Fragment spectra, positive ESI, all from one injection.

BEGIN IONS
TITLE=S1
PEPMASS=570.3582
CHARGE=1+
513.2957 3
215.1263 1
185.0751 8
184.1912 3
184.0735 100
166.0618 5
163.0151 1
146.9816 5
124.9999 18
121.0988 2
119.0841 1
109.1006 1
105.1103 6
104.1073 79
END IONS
Probably LPC 22:5, C30H52NO7P, as [M+H]+. (p = 0.88). Retention 2181 s.
Fragment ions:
- 104.1073: C5H14NO+
- 124.9999: C2H6O4P+
- 184.0735: C5H15NO4P+

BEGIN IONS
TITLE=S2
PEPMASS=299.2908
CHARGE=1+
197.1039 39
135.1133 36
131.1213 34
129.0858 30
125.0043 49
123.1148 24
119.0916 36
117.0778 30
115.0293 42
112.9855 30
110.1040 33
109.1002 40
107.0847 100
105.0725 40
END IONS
Unknown. Retention 2186 s.

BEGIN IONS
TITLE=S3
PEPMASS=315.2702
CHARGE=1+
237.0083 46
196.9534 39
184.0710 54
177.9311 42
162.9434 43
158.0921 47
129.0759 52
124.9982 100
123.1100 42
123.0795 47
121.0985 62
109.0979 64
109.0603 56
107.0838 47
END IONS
Not annotated. Retention 2204 s.

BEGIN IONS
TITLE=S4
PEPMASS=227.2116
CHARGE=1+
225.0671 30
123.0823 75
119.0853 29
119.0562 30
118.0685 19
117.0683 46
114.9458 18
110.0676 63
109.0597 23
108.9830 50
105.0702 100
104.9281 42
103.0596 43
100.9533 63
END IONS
No annotation. Retention 2248 s.

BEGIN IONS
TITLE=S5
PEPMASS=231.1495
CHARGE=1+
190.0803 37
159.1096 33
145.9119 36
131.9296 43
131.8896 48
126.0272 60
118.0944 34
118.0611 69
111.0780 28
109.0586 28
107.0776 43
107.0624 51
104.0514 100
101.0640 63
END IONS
Unassigned. Retention 2265 s.

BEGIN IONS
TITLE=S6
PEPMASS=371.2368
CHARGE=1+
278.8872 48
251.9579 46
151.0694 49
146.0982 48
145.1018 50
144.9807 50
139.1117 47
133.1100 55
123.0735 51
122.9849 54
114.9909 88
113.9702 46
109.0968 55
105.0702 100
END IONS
Small ions: 145.1018 C11H13+, 105.0702 C8H9+. Retention 2266 s.

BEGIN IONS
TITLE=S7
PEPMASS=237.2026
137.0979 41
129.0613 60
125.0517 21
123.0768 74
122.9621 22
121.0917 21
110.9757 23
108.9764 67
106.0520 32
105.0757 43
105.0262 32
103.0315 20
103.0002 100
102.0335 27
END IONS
Not annotated. Retention 2267 s.

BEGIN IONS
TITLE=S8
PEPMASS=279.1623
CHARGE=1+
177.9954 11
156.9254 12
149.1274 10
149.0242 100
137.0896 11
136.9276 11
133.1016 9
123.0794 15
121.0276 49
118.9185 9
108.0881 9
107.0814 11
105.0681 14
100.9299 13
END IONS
Small ions: 133.1016 C10H13+, 107.0814 C3H11N2O2+. Retention 2271 s.

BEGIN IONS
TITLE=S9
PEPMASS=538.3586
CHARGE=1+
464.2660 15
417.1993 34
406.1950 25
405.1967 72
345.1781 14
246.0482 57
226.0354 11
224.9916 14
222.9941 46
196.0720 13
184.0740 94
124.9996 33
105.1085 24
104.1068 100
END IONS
Small ions: 104.1068 C5H14NO+. Often a marker: 104.1068 (choline); isomers are possible. Retention 2274 s.

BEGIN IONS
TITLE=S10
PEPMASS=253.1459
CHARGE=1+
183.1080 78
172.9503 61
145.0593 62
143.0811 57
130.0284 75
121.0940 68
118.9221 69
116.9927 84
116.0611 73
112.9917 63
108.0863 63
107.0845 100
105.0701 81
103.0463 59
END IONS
Small ions: 105.0701 C8H9+. Retention 2281 s.

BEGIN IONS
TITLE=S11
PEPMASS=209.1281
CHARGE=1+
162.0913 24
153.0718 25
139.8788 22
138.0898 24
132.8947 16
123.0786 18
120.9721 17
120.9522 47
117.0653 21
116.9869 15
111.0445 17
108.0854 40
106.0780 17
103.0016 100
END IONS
Small ions: 117.0653 C4H9N2O2+, 111.0445 C6H7O2+. Retention 2282 s.

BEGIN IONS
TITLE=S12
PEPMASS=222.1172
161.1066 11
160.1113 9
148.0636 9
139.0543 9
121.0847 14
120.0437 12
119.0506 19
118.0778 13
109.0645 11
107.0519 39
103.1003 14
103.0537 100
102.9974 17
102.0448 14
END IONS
No confident match or formula. Retention 2283 s.

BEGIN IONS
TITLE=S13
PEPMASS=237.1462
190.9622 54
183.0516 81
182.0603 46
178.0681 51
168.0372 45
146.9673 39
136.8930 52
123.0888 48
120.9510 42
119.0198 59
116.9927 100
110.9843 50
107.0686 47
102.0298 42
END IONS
No confident match or formula. Retention 2289 s.

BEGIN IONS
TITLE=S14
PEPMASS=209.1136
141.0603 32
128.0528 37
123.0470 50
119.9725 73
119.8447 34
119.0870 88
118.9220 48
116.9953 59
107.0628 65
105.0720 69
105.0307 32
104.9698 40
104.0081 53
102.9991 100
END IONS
Unknown. Retention 2291 s.

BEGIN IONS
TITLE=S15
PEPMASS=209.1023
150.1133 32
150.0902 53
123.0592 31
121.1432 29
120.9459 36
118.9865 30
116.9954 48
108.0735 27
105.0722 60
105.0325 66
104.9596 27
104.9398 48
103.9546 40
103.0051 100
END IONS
Unknown. Retention 2297 s.

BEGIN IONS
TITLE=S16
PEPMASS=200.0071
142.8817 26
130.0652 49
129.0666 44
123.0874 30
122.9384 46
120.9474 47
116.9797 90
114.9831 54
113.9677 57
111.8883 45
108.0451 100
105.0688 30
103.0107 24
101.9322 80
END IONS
Not annotated. Retention 2300 s.

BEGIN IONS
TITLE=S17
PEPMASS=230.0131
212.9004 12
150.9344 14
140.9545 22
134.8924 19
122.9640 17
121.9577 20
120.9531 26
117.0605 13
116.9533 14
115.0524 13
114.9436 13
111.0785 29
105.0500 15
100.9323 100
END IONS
Likely inorganic or metal-containing ion. (p = 0.65). Retention 2302 s.

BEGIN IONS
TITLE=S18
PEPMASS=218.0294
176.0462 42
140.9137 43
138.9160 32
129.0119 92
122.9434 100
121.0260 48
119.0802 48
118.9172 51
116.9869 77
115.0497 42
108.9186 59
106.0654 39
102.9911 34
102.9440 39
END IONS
No confident match or formula. Retention 2326 s.

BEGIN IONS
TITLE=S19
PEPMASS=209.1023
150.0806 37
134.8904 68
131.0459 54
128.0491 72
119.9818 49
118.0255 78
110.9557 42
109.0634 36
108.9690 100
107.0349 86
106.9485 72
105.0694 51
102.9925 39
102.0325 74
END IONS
Not annotated. Retention 2355 s.

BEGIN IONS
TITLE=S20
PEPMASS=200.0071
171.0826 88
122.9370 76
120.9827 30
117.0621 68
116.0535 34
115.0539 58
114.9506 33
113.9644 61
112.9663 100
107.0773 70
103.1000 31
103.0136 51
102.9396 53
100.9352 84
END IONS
Unassigned. Retention 2371 s.

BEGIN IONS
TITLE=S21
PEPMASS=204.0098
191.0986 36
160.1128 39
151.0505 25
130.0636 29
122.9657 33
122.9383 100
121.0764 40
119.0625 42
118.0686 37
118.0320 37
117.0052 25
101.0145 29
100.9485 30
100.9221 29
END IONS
Unassigned. Retention 2380 s.

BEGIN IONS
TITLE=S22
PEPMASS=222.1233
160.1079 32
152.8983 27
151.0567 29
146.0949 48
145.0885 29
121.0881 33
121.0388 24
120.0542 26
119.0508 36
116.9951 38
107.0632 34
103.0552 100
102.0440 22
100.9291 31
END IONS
Small ions: 103.0552 C8H7+. Retention 2383 s.

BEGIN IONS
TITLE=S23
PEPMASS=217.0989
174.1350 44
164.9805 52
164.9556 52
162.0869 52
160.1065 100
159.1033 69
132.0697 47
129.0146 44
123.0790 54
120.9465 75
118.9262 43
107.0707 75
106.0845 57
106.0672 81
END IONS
No confident match or formula. Retention 2396 s.

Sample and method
Listed for the study as a whole: rat, mouse
Instrument: 6530 QTOF/MS
Preparation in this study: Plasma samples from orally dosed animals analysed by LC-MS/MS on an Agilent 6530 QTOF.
Run details: material: plasma; time: 1 h
Data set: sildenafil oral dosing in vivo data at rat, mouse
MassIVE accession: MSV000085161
